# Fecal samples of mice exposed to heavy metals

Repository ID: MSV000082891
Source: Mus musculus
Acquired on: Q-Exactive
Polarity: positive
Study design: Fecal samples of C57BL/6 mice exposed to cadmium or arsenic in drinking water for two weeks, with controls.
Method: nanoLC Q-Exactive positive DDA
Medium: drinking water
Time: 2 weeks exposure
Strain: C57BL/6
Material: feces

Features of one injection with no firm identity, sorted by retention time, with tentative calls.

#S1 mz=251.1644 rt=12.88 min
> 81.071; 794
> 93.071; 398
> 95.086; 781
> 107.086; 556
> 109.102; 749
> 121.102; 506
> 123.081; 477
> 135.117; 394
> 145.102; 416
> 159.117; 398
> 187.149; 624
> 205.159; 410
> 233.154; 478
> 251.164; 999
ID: Losses from the precursor: H2O to 233.154, CH2O2 to 205.159, CH2O2 + H2O to 187.149. By mass alone: 159.117 C12H15+, 145.102 C11H13+, 135.117 C10H15+, 121.102 C9H13+, 109.102 C8H13+, 107.086 C8H11+, 95.086 C7H11+, 93.071 C7H9+, 81.071 C6H9+.

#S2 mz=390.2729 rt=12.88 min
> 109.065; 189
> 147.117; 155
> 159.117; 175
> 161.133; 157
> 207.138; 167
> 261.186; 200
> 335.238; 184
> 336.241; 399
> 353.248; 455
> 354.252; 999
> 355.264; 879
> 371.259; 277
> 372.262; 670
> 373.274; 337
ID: Composition C24H37O4+; not identified further. The selected precursor is its M+1 isotope peak.

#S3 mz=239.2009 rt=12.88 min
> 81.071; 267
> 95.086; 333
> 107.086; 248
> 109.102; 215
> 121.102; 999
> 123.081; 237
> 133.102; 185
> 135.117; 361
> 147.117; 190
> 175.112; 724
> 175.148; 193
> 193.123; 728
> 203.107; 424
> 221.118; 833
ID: Ion C15H27O2+, likely [M+H]+ of C15H26O2; structure open.
Assigned peaks: 81.071 C6H9+ (C9H18O2 lost); 95.086 C7H11+ (C8H16O2 lost); 107.086 C8H11+ (C7H16O2 lost); 109.102 C8H13+ (C7H14O2 lost); 121.102 C9H13+ (C6H14O2 lost); 123.081 C8H11O+ (C7H16O lost); 135.117 C10H15+ (C5H12O2 lost); 175.148 C13H19+ (C2H8O2 lost)

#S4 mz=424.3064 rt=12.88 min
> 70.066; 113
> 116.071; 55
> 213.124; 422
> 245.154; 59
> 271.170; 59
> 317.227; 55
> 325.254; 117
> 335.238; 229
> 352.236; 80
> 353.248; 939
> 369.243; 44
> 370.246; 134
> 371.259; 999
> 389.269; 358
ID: Ion C24H42NO5+, likely [M+NH4]+ of C24H38O5; structure open. Class: Steroids and steroid derivatives.
Assigned peaks: 325.254 C23H33O+ (CH9NO4 lost); 335.238 C24H31O+ (H11NO4 lost); 353.248 C24H33O2+ (H9NO3 lost); 371.259 C24H35O3+ (2 H2O + NH3 lost); 389.269 C24H37O4+ (H2O + NH3 lost)
Possible structures for C24H38O5 [M+NH4]+ (probability): 3-alpha-7-beta-12-keto, CC(CCC(=O)O)C1CCC2C3C(O)CC4CC(O)CCC4(C)C3CC(=O)C12C, p=0.30; 3alpha,12beta-Dihydroxy-11-oxo-5beta-cholan-24-oic Acid, CC(CCC(=O)O)C1CCC2C3CCC4CC(O)CCC4(C)C3C(=O)C(O)C12C, p=0.04; other, p=0.66

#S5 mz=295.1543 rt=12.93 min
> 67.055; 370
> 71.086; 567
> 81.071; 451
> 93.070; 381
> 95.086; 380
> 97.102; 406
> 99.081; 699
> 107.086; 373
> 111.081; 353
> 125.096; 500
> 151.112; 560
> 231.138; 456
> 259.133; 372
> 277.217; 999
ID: Ion C16H23O5+, likely [M+H]+ of C16H22O5; structure open.
Assigned peaks: 67.055 C5H7+; 71.086 C5H11+; 81.071 C6H9+; 93.070 C7H9+; 95.086 C7H11+; 97.102 C7H13+ (C9H10O5 lost); 99.081 C6H11O+ (C10H12O4 lost); 107.086 C8H11+ (C8H12O5 lost); 111.081 C7H11O+ (C9H12O4 lost); 125.096 C8H13O+ (C8H10O4 lost); 151.112 C10H15O+ (C6H8O4 lost); 231.138 C15H19O2+ (CH2O2 + H2O lost); 259.133 C16H19O3+ (2 H2O lost)

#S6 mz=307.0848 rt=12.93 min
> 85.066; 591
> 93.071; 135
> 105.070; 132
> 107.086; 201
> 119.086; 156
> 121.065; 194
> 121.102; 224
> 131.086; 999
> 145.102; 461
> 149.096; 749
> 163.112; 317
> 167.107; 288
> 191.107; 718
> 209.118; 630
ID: Tentative composition C12H19O7S+.
Assigned peaks: 85.066 C5H9O+; 93.071 C7H9+; 105.070 C8H9+; 107.086 C8H11+ (C4H8O7S lost); 119.086 C9H11+ (C3H8O7S lost); 121.065 C8H9O+ (C4H10O6S lost); 121.102 C9H13+ (C3H6O7S lost); 131.086 C10H11+ (C2H8O7S lost); 145.102 C11H13+ (CH6O7S lost); 149.096 C10H13O+ (C2H6O6S lost); 163.112 C11H15O+ (CH4O6S lost); 167.107 C10H15O2+ (C2H4O5S lost); 209.118 C12H17O3+ (H2O4S lost)
Possible structures for C12H18O7S [M+H]+ (probability): Sulfo jasmonate, O=C(O)CC1CCC(=O)C1CC=CCCOS(=O)(=O)O, p=0.24; CC(C=CCC1C(=O)CCC1CC(=O)O)OS(=O)(=O)O, p=0.06; other, p=0.70

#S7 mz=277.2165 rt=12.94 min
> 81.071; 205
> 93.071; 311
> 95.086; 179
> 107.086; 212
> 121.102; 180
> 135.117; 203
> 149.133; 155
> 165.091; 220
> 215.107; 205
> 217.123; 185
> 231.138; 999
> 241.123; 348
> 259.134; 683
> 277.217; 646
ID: Composition C18H29O2+; not identified further.
Assigned peaks: 81.071 C6H9+ (C12H20O2 lost); 93.071 C7H9+ (C11H20O2 lost); 95.086 C7H11+ (C11H18O2 lost); 107.086 C8H11+ (C10H18O2 lost); 121.102 C9H13+ (C9H16O2 lost); 135.117 C10H15+ (C8H14O2 lost); 149.133 C11H17+ (C7H12O2 lost); 165.091 C10H13O2+ (C8H16 lost); 277.217 C18H29O2+ (precursor)

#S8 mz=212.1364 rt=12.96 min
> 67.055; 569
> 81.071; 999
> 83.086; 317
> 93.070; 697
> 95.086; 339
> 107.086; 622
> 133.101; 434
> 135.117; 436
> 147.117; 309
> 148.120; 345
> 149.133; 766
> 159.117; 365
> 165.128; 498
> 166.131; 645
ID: Composition C12H19O3+; not identified further. The selected precursor is its M+1 isotope peak.

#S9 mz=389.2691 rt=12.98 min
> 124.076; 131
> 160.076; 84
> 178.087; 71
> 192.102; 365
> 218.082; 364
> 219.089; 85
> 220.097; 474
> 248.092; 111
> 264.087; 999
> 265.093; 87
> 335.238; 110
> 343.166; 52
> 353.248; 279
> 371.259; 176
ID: Composition C24H37O4+; not identified further. This scan alone may not settle the call. Some main peaks are unassigned, so the spectrum may be mixed.

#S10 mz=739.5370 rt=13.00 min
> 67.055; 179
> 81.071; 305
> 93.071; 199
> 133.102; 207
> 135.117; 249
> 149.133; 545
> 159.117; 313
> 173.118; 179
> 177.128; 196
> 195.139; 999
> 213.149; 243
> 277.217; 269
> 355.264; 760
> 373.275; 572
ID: Tentative formulas, best first: C42H75O10+ (score 0.64, explains 100%). Top candidate: [M+H]+ of C42H74O10. Under C42H75O10+: fragments: 373.275 C24H37O3+, 355.264 C24H35O2+, 277.217 C18H29O2+, 213.149 C12H21O3+, 195.139 C12H19O2+, 177.128 C12H17O+, 173.118 C9H17O3+, 159.117 C12H15+, 149.133 C11H17+, 135.117 C10H15+, 133.102 C10H13+, 93.071 C7H9+, 81.071 C6H9+, 67.055 C5H7+.

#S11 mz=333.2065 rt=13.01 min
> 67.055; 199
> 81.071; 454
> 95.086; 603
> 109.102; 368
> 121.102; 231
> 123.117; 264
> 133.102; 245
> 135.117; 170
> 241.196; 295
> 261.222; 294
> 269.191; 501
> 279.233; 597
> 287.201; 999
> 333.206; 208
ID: Ion C20H29O4+, likely [M+H]+ of C20H28O4; structure open.
Assigned peaks: 67.055 C5H7+; 81.071 C6H9+; 95.086 C7H11+; 109.102 C8H13+; 121.102 C9H13+; 123.117 C9H15+; 133.102 C10H13+; 135.117 C10H15+ (C10H14O4 lost); 241.196 C18H25+ (C2H4O4 lost); 261.222 C18H29O+ (C2O3 lost); 269.191 C19H25O+ (CH2O2 + H2O lost); 287.201 C19H27O2+ (CH2O2 lost); 333.206 C20H29O4+ (precursor)
Possible structures for C20H28O4 [M+H]+ (probability): Gibberellin A12, C=C1CC23CC1CCC2C1(C)CCCC(C)(C(=O)O)C1C3C(=O)O, p=0.09; pinusolidic acid, C=C1CCC2C(C)(C(=O)O)CCCC2(C)C1CCC1=CCOC1=O, p=0.03; other, p=0.88

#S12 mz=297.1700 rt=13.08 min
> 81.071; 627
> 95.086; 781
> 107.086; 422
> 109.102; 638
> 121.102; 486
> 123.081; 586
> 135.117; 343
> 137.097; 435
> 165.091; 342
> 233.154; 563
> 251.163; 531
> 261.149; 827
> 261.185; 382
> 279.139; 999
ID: Composition C16H25O5+; not identified further.
Assigned peaks: 81.071 C6H9+; 95.086 C7H11+; 107.086 C8H11+ (C8H14O5 lost); 109.102 C8H13+ (C8H12O5 lost); 121.102 C9H13+ (C7H12O5 lost); 123.081 C8H11O+ (C8H14O4 lost); 135.117 C10H15+ (C6H10O5 lost); 137.097 C9H13O+ (C7H12O4 lost); 165.091 C10H13O2+ (C6H12O3 lost); 233.154 C15H21O2+ (CH2O2 + H2O lost); 261.149 C16H21O3+ (2 H2O lost)

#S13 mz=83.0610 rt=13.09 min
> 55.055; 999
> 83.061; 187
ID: Ion C4H7N2+, likely [M+H]+ of C4H6N2; structure open.

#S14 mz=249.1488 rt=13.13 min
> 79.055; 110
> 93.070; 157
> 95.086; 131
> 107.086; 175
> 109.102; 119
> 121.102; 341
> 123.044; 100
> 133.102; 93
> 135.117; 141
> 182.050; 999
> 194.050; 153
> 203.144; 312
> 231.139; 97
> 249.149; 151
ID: Composition C15H21O3+; not identified further.
Assigned peaks: 79.055 C6H7+ (C9H14O3 lost); 93.070 C7H9+ (C8H12O3 lost); 95.086 C7H11+ (C8H10O3 lost); 107.086 C8H11+ (C7H10O3 lost); 109.102 C8H13+ (C7H8O3 lost); 121.102 C9H13+ (C6H8O3 lost); 123.044 C7H7O2+ (C8H14O lost); 133.102 C10H13+ (C5H8O3 lost); 135.117 C10H15+ (C5H6O3 lost); 203.144 C14H19O+ (CH2O2 lost); 231.139 C15H19O2+ (H2O lost); 249.149 C15H21O3+ (precursor)

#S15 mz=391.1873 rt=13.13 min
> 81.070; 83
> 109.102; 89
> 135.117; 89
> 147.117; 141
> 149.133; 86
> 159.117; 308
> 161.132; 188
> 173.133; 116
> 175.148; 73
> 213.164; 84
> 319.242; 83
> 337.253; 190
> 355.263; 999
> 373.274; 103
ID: By mass alone: 173.133 C13H17+, 161.132 C12H17+, 159.117 C12H15+, 149.133 C11H17+, 147.117 C11H15+, 135.117 C10H15+, 109.102 C8H13+, 81.070 C6H9+.

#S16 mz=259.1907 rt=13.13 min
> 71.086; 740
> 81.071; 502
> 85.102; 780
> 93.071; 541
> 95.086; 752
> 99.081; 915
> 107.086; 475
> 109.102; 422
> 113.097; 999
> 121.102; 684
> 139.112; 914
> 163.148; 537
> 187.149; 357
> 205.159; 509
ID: Tentatively the lipid FA 14:1;O2 (C14H26O4, [M+H]+).
Assigned peaks: 71.086 C5H11+ (C9H16O4 lost); 81.071 C6H9+ (C8H18O4 lost); 85.102 C6H13+ (C8H14O4 lost); 93.071 C7H9+ (C7H18O4 lost); 95.086 C7H11+ (C7H16O4 lost); 99.081 C6H11O+ (C8H16O3 lost); 107.086 C8H11+ (C6H16O4 lost); 109.102 C8H13+ (C6H14O4 lost); 113.097 C7H13O+ (C7H14O3 lost); 121.102 C9H13+ (C5H14O4 lost); 139.112 C9H15O+ (C5H12O3 lost); 163.148 C12H19+ (C2H8O4 lost); 187.149 C14H19+ (H8O4 lost); 205.159 C14H21O+ (3 H2O lost)

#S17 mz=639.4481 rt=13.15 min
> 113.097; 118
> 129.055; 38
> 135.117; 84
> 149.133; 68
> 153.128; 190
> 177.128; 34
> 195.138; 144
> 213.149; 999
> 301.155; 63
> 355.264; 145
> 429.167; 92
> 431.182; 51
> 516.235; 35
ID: Tentative composition C36H63O9+. This ion alone may not settle the call.
Assigned peaks: 113.097 C7H13O+; 135.117 C10H15+; 149.133 C11H17+; 153.128 C10H17O+; 195.138 C12H19O2+; 213.149 C12H21O3+

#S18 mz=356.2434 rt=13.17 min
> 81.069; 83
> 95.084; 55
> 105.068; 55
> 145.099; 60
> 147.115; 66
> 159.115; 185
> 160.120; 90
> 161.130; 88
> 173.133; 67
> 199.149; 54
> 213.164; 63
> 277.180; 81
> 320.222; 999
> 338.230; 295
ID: Tentative formulas, best first: C19H34NO5+ (score 0.68, explains 29%). Top candidate: [M+H]+ of C19H33NO5. Under C19H34NO5+: fragment formulas: 320.222 C19H30NO3+, 277.180 C17H25O3+, 213.164 C16H21+, 173.133 C13H17+. Losses from the precursor: 2 H2O to 320.222.

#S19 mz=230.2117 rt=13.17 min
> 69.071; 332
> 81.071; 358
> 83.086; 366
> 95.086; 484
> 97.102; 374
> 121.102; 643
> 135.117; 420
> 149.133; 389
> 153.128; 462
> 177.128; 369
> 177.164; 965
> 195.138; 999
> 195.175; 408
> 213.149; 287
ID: Composition C13H28NO2+; not identified further.
Assigned peaks: 69.071 C5H9+ (C8H19NO2 lost); 81.071 C6H9+ (C7H19NO2 lost); 83.086 C6H11+ (C7H17NO2 lost); 95.086 C7H11+ (C6H17NO2 lost); 97.102 C7H13+ (C6H15NO2 lost); 121.102 C9H13+ (C4H15NO2 lost); 135.117 C10H15+ (C3H13NO2 lost); 149.133 C11H17+ (C2H11NO2 lost); 153.128 C10H17O+ (C3H11NO lost); 177.164 C13H21+ (2 H2O + NH3 lost); 195.175 C13H23O+ (H2O + NH3 lost)

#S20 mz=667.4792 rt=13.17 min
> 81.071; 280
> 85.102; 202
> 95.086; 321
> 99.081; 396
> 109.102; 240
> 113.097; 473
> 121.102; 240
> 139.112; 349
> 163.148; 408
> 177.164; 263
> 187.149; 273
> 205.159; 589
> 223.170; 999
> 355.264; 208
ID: Tentative formulas, best first: C38H67O9+ (score 0.81, explains 100%). Top candidate: [M+H]+ of C38H66O9. Under C38H67O9+: assigned ions: 355.264 C24H35O2+, 223.170 C14H23O2+, 205.159 C14H21O+, 187.149 C14H19+, 177.164 C13H21+, 163.148 C12H19+, 139.112 C9H15O+, 121.102 C9H13+, 113.097 C7H13O+, 109.102 C8H13+, 99.081 C6H11O+, 95.086 C7H11+, 85.102 C6H13+, 81.071 C6H9+.

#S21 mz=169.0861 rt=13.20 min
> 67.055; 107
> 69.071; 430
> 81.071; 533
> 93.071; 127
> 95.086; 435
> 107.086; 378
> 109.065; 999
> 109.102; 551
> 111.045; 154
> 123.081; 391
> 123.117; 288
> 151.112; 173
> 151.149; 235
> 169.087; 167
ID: Composition C9H13O3+; not identified further. This scan alone may not settle the call.
Assigned peaks: 67.055 C5H7+ (C4H6O3 lost); 69.071 C5H9+ (C4H4O3 lost); 81.071 C6H9+ (C3H4O3 lost); 93.071 C7H9+ (C2H4O3 lost); 95.086 C7H11+ (C2H2O3 lost); 107.086 C8H11+ (CH2O3 lost); 109.065 C7H9O+ (C2H4O2 lost); 111.045 C6H7O2+ (C3H6O lost); 123.081 C8H11O+ (CH2O2 lost); 169.087 C9H13O3+ (precursor)

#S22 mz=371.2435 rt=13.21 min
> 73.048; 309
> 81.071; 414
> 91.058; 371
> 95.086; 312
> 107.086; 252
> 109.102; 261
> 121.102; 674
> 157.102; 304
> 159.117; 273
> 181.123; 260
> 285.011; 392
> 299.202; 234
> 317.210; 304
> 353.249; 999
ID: Tentative composition C20H35O6+.
Assigned peaks: 81.071 C6H9+; 95.086 C7H11+; 107.086 C8H11+; 109.102 C8H13+; 121.102 C9H13+; 157.102 C12H13+; 159.117 C12H15+; 181.123 C11H17O2+ (C9H18O4 lost); 299.202 C20H27O2+ (H8O4 lost)

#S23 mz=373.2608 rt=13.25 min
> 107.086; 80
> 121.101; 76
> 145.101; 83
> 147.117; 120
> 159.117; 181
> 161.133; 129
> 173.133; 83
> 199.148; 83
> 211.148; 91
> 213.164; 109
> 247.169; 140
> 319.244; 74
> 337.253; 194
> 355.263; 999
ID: Tentative composition C20H37O6+. This scan alone may not settle the call. Some main peaks are unassigned, so the spectrum may be mixed.

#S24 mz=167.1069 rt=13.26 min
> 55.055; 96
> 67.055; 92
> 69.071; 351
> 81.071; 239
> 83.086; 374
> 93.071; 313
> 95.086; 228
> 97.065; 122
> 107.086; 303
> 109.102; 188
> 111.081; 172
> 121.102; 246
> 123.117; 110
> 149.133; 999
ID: Composition C10H15O2+; not identified further.
Assigned peaks: 55.055 C4H7+ (C6H8O2 lost); 67.055 C5H7+ (C5H8O2 lost); 69.071 C5H9+ (C5H6O2 lost); 81.071 C6H9+ (C4H6O2 lost); 83.086 C6H11+ (C4H4O2 lost); 93.071 C7H9+ (C3H6O2 lost); 95.086 C7H11+ (C3H4O2 lost); 97.065 C6H9O+ (C4H6O lost); 107.086 C8H11+ (C2H4O2 lost); 109.102 C8H13+ (C2H2O2 lost); 111.081 C7H11O+ (C3H4O lost); 121.102 C9H13+ (CH2O2 lost); 123.117 C9H15+ (CO2 lost)

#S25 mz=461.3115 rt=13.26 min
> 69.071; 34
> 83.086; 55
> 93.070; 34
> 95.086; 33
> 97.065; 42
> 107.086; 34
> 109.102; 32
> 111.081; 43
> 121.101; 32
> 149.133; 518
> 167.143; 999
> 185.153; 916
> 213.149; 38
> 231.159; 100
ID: Tentative composition C24H45O8+.
Assigned peaks: 83.086 C6H11+; 97.065 C6H9O+; 111.081 C7H11O+; 149.133 C11H17+; 167.143 C11H19O+; 231.159 C12H23O4+

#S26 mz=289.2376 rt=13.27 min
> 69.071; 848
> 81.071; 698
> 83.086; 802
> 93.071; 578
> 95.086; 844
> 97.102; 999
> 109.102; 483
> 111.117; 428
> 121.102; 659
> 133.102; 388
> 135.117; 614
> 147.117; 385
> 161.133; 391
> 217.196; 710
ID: Ion C16H33O4+, likely [M+H]+ of C16H32O4; structure open. Class: Fatty Acyls.
Assigned peaks: 69.071 C5H9+; 81.071 C6H9+; 83.086 C6H11+; 93.071 C7H9+ (C9H24O4 lost); 95.086 C7H11+ (C9H22O4 lost); 97.102 C7H13+ (C9H20O4 lost); 109.102 C8H13+ (C8H20O4 lost); 111.117 C8H15+ (C8H18O4 lost); 121.102 C9H13+ (C7H20O4 lost); 133.102 C10H13+ (C6H20O4 lost); 135.117 C10H15+ (C6H18O4 lost); 147.117 C11H15+ (C5H18O4 lost); 217.196 C16H25+ (H8O4 lost)
Possible structures for C16H32O4 [M+H]+ (probability): 10,16-dihydroxyhexadecanoic acid, O=C(O)CCCCCCCCC(O)CCCCCCO, p=0.13; 9,16-dihydroxy-palmitic acid, O=C(O)CCCCCCCC(O)CCCCCCCO, p=0.05; 11,16-dihydroxyhexadecanoic acid, O=C(O)CCCCCCCCCC(O)CCCCCO, p=0.03; other, p=0.79

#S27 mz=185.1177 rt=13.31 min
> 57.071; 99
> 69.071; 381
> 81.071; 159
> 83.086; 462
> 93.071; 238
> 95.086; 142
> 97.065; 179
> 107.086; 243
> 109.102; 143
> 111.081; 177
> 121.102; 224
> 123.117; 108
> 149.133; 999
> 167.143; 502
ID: Ion C10H17O3+, likely [M+H]+ of C10H16O3; structure open.
Assigned peaks: 57.071 C4H9+ (C6H8O3 lost); 69.071 C5H9+ (C5H8O3 lost); 81.071 C6H9+ (C4H8O3 lost); 83.086 C6H11+ (C4H6O3 lost); 93.071 C7H9+ (C3H8O3 lost); 95.086 C7H11+ (C3H6O3 lost); 97.065 C6H9O+ (C4H8O2 lost); 107.086 C8H11+ (C2H6O3 lost); 109.102 C8H13+ (C2H4O3 lost); 111.081 C7H11O+ (C3H6O2 lost); 121.102 C9H13+ (CH2O2 + H2O lost); 123.117 C9H15+ (CH2O3 lost)

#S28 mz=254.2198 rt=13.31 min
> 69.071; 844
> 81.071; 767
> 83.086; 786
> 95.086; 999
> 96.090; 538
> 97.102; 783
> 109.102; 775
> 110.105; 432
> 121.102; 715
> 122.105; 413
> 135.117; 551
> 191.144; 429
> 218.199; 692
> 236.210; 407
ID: Tentative composition C16H29O2+. The selected precursor is its M+1 isotope peak.

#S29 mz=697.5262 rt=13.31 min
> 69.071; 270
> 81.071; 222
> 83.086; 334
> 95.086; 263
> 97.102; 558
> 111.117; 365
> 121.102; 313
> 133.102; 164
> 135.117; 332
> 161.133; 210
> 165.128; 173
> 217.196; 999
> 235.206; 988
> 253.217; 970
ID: Tentative formulas, best first: C40H73O9+ (score 0.85, explains 100%). Top candidate: [M+H]+ of C40H72O9. Under C40H73O9+: fragments: 253.217 C16H29O2+, 235.206 C16H27O+, 217.196 C16H25+, 165.128 C11H17O+, 161.133 C12H17+, 135.117 C10H15+, 133.102 C10H13+, 121.102 C9H13+, 111.117 C8H15+, 97.102 C7H13+, 95.086 C7H11+, 83.086 C6H11+, 81.071 C6H9+, 69.071 C5H9+.
